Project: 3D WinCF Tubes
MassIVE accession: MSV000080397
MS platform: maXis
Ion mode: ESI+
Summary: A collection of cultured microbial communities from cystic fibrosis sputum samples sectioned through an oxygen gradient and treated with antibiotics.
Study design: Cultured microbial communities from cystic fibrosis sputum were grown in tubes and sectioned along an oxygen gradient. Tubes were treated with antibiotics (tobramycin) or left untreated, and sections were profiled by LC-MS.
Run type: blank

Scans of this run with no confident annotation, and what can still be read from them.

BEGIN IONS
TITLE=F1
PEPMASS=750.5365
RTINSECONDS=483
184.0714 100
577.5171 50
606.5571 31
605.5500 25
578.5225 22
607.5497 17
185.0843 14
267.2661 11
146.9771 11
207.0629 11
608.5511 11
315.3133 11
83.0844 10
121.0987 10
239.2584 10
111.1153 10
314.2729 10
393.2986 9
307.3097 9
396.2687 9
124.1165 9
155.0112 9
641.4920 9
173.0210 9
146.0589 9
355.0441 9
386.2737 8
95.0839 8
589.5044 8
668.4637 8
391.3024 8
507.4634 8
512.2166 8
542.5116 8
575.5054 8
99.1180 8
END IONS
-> Best ion formula, uncertain: C43H77NO7P+.
Annotated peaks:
83.0844 C6H11+
95.0839 C7H11+
111.1153 C8H15+
146.0589 C9H8NO+
173.0210 C3H10O6P+
207.0629 C11H11O4+
267.2661 C18H35O+
393.2986 C24H41O4+
396.2687 C29H34N+
542.5116 C33H68NO4+
577.5171 C37H69O4+
605.5500 C39H73O4+
606.5571 C42H72NO+
641.4920 C37H70O6P+
668.4637 C37H67NO7P+

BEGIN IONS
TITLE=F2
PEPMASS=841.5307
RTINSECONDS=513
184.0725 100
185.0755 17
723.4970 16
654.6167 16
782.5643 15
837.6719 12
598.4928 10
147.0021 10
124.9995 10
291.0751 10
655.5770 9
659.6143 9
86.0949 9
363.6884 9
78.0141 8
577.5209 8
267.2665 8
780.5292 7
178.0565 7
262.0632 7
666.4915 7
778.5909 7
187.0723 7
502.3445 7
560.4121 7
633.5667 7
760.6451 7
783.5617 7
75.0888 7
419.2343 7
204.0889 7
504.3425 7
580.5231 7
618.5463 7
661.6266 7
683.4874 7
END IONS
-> Best ion formula, uncertain: C44H78N2O11P+. (p = 0.57).
Annotated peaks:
86.0949 C5H12N+
124.9995 C2H6O4P+
147.0021 C3H3N2O5+
267.2665 C18H35O+
504.3425 C26H51NO6P+
560.4121 C30H58NO8+
618.5463 C39H72NO4+
655.5770 C42H75N2O3+
666.4915 C38H68NO8+

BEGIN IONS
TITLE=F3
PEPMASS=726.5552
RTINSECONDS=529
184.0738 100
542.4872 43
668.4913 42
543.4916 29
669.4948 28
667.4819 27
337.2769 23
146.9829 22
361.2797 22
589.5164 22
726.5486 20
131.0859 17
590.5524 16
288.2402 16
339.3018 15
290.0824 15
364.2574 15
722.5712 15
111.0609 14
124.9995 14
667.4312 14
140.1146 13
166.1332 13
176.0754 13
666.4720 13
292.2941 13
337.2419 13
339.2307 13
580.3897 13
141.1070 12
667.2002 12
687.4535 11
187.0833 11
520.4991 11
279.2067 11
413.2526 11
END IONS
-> A weak lead: SM 36:4;O2, C41H77N2O6P, [M+H]+. What was isolated is the M+1 isotope of that ion. (p = 0.51)

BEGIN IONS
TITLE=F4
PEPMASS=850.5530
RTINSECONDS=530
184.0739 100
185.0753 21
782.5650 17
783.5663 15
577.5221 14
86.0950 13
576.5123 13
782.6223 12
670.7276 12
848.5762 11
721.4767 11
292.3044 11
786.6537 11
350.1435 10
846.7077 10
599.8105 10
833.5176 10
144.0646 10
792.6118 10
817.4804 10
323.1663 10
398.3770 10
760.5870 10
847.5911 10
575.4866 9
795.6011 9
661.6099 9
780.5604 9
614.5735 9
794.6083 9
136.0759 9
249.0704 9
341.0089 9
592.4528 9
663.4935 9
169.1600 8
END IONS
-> Best ion formula, uncertain: C45H82NNaO10P+. Another ion of the same compound would help confirm this. (p = 0.56).
Annotated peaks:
86.0950 C5H12N+
136.0759 C8H10NO+
144.0646 C6H10NO3+
